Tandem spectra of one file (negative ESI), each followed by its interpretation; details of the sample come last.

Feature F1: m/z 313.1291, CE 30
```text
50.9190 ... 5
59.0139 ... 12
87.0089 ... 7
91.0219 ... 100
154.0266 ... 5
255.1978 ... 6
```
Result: Ion formula C15H21O7-; adduct and structure open. Another ion of the same compound would help confirm this. Some main peaks are unassigned, so the spectrum may be mixed. The spectrum may be mixed. Retention time: 1228 s.

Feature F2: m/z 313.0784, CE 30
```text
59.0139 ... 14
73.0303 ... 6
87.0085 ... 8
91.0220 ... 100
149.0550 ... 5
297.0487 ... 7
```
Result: Ranked ion formulas (unconfirmed): C11H21O6S2- (score 0.32, explains 70%). The spectrum may be mixed. Retention time: 1229 s.

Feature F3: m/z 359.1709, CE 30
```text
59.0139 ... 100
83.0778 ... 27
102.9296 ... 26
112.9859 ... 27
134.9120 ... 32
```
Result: Tentative composition C17H27O8-. A better scan would help confirm this. Some main peaks are unassigned, so the spectrum may be mixed. The spectrum may be mixed. Retention time: 1229 s.

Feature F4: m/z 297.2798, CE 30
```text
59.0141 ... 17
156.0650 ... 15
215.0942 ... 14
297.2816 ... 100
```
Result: Tentative composition C19H37O2-. The spectrum may be mixed. Retention time: 1229 s.

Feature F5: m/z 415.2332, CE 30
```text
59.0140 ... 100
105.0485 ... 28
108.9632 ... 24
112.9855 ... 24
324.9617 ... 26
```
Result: Tentative composition C21H35O8-. Some main peaks are unassigned, so the spectrum may be mixed. The spectrum may be mixed. Retention time: 1229 s.

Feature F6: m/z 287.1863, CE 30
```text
59.0138 ... 100 <C2H3O2->
185.9628 ... 4
203.9733 ... 13
227.9732 ... 16
228.9813 ... 3
```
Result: Tentative composition C15H27O5-. Another ion of the same compound would help confirm this. The spectrum may be mixed. Retention time: 1229 s.

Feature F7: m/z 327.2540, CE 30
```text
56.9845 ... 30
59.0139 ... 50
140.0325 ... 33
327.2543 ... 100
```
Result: Tentative composition C19H35O4-. The spectrum may be mixed. Retention time: 1229 s.

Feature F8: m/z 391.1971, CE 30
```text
59.0138 ... 100 <C2H3O2->
60.0173 ... 7
61.0182 ... 7
130.0249 ... 6
209.1595 ... 5
243.7727 ... 6
```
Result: Tentative composition C18H31O9-. The spectrum may be mixed. Retention time: 1230 s.

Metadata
Species: Caenorhabditis elegans
Acquired on: Thermo Orbitrap ID-X Tribrid
Sample metadata: time: day 1 adult; medium: NGM plates with OP50, 51 mM NaCl; genotype: osm-8(dr170) ptr-23(dr180) double mutant; material: whole worms (day 1 adults); method: negative mode lipidomics, C18; chromatography: Reversed phase; Thermo Accucore Vanquish C18+ UHPLC (100 x 2.1mm, 1.5um)
Title: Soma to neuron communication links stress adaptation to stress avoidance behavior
